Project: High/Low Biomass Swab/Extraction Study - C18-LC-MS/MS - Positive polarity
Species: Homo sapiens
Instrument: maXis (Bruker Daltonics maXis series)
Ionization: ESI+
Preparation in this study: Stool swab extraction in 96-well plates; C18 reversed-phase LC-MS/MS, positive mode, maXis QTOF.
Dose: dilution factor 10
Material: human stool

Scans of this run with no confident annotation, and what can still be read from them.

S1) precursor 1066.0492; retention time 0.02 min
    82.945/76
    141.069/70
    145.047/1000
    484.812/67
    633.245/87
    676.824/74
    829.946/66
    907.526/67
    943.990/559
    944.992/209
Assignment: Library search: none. No formula scored well. Small ions: 141.069 C11H9+.

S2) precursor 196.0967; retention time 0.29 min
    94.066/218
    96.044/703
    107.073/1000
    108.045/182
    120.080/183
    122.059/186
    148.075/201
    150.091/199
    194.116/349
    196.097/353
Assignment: Ion formula probably C10H14NO3+. This scan alone may not settle the call.

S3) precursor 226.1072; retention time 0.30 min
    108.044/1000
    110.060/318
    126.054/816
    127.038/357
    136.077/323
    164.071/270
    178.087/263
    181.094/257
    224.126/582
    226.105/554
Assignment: Likely formula C11H15NO4 ([M+H]+, ion C11H16NO4+).
